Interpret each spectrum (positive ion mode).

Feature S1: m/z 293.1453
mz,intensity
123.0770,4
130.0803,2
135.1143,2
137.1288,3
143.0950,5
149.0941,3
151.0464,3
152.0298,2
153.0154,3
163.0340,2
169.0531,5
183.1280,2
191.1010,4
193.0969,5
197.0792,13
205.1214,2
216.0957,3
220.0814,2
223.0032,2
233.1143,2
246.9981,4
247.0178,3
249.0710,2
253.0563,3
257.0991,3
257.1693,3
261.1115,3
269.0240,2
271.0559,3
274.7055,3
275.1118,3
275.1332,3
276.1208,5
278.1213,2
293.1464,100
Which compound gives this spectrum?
Ion formula probably C13H22N2NaO4+. This scan alone may not settle the call. (p = 0.85). tR 2.8 min.
Peaks:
  293.1464 C13H22N2NaO4+ (precursor)
  276.1208 C13H19NNaO4+
  275.1332 C13H20N2NaO3+
  233.1143 C12H18NaO3+
  205.1214 C13H17O2+
  193.0969 C10H13N2O2+
  191.1010 C7H15N2O4+
  153.0154 C5H6NaO4+
  152.0298 C5H7NNaO3+
  151.0464 C5H8N2NaO2+

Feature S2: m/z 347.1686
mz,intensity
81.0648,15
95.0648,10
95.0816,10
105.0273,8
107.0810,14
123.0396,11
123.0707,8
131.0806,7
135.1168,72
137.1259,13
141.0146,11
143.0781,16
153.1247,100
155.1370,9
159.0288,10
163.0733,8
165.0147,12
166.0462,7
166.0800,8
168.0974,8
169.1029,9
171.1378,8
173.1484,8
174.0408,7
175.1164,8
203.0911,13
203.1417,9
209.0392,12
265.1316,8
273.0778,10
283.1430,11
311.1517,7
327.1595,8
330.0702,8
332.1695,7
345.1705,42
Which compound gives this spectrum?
Ion formula probably C16H27O8+. Much of the strong signal is not assigned to this ion. tR 2.8 min.

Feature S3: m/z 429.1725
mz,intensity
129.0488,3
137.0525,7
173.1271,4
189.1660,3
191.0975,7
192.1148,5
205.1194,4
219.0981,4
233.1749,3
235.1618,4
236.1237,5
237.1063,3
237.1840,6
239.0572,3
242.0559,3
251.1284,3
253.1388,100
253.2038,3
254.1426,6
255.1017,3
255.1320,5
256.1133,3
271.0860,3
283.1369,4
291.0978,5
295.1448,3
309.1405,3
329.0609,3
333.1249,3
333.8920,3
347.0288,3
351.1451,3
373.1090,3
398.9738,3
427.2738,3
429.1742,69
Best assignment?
The ion is C18H30NaO10+. This scan alone may not settle the call. (p = 0.95). tR 2.8 min.
Peaks:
  429.1742 C18H30NaO10+ (precursor)
  253.1388 C12H22NaO4+
  219.0981 C11H16NaO3+

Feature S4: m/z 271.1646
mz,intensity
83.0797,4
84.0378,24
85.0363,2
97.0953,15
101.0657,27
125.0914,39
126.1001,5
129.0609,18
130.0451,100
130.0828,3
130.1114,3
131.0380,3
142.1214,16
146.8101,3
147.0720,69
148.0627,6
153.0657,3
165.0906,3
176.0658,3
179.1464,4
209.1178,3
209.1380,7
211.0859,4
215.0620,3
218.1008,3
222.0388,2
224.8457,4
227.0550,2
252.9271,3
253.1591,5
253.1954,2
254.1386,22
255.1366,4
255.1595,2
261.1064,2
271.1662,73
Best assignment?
The ion is C13H23N2O4+. This scan alone may not settle the call. Much of the strong signal is not assigned to this ion. tR 2.8 min.

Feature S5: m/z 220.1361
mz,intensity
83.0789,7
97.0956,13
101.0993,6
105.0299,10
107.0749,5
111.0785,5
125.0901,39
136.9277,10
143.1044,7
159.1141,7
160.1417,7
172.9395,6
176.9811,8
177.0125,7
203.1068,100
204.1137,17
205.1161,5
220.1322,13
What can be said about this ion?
Ion formula probably C10H22NO2S+. This ion alone may not settle the call. tR 2.8 min.

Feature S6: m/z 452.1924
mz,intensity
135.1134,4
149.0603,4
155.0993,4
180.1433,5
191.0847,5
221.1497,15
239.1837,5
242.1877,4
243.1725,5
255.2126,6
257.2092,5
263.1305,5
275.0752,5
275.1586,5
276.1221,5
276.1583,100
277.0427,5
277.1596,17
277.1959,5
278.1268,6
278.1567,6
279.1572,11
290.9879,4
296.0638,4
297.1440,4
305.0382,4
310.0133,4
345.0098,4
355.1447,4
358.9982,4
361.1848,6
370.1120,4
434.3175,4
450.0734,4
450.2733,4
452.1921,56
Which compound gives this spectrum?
Ion formula probably C22H30NO9+. This scan alone may not settle the call. (p = 0.70). tR 2.9 min.
Peaks:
  452.1921 C22H30NO9+ (precursor)
  370.1120 C16H20NO9+
  297.1440 C19H21O3+
  279.1572 C16H23O4+
  278.1567 C12H24NO6+
  277.1959 C21H25+
  276.1583 C16H22NO3+
  276.1221 C15H18NO4+
  275.0752 C11H15O8+
  243.1725 C17H23O+
  191.0847 C15H11+

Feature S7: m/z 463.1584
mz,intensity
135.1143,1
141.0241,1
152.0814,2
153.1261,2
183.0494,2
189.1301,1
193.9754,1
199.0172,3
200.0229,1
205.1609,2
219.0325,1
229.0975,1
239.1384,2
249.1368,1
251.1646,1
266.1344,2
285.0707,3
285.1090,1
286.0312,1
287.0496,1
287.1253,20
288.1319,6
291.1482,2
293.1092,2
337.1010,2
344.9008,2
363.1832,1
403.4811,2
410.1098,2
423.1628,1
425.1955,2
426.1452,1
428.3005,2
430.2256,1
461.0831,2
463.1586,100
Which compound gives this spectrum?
Ion formula probably C21H28NaO10+. This scan alone may not settle the call. (p = 0.77). tR 2.9 min.
Peaks:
  463.1586 C21H28NaO10+ (precursor)
  287.0496 C13H12NaO6+
  285.0707 C14H14NaO5+
  251.1646 C15H23O3+
  239.1384 C15H20NaO+
  219.0325 C4H11O10+
  183.0494 C5H11O7+
  153.1261 C10H17O+

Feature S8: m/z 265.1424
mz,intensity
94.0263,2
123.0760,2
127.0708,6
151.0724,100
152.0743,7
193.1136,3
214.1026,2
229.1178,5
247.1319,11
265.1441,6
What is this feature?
Ion formula probably C15H21O4+. Much of the strong signal is not assigned to this ion. tR 2.9 min.

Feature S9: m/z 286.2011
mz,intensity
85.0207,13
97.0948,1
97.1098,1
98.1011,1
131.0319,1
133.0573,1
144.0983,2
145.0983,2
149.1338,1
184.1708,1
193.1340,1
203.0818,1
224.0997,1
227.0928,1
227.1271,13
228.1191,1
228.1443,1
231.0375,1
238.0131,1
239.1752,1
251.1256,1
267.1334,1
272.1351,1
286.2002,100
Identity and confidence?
The ion is C15H28NO4+. This scan alone may not settle the call. tR 2.9 min.

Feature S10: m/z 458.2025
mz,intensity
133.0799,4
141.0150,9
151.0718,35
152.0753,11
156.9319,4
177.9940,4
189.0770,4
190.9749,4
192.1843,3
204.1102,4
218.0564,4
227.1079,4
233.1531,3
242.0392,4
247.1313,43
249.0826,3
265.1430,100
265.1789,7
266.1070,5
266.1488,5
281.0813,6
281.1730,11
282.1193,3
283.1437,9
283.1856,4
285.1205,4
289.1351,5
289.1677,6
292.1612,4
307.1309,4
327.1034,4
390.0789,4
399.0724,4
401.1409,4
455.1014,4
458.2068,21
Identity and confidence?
Likely formula C21H28O10 ([M+NH4]+, ion C21H32NO10+). This scan alone may not settle the call. (p = 0.91). tR 2.9 min.
Peaks:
  401.1409 C18H25O10+
  327.1034 C15H19O8+
  307.1309 C20H19O3+
  281.1730 C16H25O4+
  265.1789 C16H25O3+
  265.1430 C15H21O4+
  247.1313 C15H19O3+
  227.1079 C15H15O2+
Possible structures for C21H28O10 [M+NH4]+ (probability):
  gamma-CEHC glucuronide, Cc1c(OC2OC(C(=O)O)C(O)C(O)C2O)cc2c(c1C)OC(C)(CCC(=O)O)CC2 (20%)
  other (80%)

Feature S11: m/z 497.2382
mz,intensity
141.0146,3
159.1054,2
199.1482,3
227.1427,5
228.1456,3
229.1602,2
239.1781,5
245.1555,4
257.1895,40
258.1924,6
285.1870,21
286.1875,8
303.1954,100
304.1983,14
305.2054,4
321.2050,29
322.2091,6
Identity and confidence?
Likely formula C25H36O10 ([M+H]+, ion C25H37O10+). (p = 0.87). tR 2.9 min.
Peaks:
  321.2050 C19H29O4+
  303.1954 C19H27O3+
  257.1895 C18H25O+
  239.1781 C18H23+
  227.1427 C16H19O+
Possible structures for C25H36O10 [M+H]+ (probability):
  Atractyligenin 2-glucuronide, C=C1C2CCC3C4(C)CC(OC5OC(C(=O)O)C(O)C(O)C5O)CC(C(=O)O)C4CCC3(C2)C1O (12%)
  other (88%)

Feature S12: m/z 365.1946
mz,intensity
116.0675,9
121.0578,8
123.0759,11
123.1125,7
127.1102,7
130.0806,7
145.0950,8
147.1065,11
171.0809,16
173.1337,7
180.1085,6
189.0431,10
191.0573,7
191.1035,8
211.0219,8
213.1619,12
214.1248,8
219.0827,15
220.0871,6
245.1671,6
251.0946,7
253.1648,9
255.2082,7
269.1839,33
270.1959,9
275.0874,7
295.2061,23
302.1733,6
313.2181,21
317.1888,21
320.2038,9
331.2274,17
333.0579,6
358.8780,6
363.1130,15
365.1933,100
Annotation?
Mass differences fit CH4S to 317.1888. By mass alone: 145.0950 C6H13N2O2+. Formula: undetermined. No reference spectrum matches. tR 2.9 min.

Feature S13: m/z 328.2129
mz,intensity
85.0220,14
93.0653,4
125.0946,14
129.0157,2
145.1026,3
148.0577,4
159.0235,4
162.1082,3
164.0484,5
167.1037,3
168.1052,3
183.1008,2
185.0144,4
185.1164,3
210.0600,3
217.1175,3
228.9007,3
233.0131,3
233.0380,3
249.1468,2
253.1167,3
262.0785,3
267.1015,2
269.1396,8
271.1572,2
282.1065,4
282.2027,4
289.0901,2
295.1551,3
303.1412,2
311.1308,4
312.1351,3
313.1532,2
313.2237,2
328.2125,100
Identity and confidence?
Ion formula probably C17H30NO5+. This ion alone may not settle the call. tR 2.9 min.

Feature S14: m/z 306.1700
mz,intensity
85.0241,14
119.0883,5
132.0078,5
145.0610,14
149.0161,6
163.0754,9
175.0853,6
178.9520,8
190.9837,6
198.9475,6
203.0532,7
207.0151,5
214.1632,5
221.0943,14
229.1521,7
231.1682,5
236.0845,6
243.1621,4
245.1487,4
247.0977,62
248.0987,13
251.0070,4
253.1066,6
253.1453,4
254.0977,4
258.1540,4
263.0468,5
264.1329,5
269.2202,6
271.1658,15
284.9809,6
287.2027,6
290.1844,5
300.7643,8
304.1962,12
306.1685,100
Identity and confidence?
The ion is C17H24NO4+. This scan alone may not settle the call. tR 2.9 min.

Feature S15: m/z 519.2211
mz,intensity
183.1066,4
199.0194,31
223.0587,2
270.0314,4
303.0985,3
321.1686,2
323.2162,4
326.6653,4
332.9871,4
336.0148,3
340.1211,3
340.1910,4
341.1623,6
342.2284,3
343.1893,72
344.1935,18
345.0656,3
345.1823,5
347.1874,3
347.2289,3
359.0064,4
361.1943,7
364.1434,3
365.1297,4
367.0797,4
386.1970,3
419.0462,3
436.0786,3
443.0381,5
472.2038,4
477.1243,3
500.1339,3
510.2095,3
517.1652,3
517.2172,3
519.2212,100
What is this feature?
Ion formula probably C25H36NaO10+. (p = 0.58). tR 2.9 min.
Peaks:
  361.1943 C19H30NaO5+
  323.2162 C17H32NaO4+
  199.0194 C6H8NaO6+

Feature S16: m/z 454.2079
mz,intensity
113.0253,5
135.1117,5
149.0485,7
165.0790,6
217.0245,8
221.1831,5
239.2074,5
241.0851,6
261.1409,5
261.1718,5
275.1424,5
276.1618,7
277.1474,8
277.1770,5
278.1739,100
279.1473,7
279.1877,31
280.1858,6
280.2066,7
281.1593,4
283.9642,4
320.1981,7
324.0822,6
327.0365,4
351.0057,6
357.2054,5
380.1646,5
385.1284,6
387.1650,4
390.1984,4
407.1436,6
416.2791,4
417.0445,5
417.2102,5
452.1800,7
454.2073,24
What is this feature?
Likely formula C22H31NO9 ([M+H]+, ion C22H32NO9+). This scan alone may not settle the call. (p = 0.89). tR 2.9 min.
Peaks:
  454.2073 C22H32NO9+ (precursor)
  387.1650 C18H27O9+
  380.1646 C19H26NO7+
  281.1593 C12H25O7+
  280.2066 C20H26N+
  278.1739 C16H24NO3+
  277.1770 C17H25O3+
  275.1424 C20H19O+
  241.0851 C15H13O3+
Possible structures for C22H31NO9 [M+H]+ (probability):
  O=C(O)C1OC(Oc2cc(CCCCC(=O)N3CCCCC3)ccc2O)C(O)C(O)C1O (in silico) (7%)
  O=C(O)C1OC(Oc2ccc(CCCCC(=O)N3CCCCC3)cc2O)C(O)C(O)C1O (in silico) (7%)
  other (86%)

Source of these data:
Species: Homo sapiens
MS platform: maXis
Clinical group: healthy
Material: urine
Study: DrugMetabolism
Tags: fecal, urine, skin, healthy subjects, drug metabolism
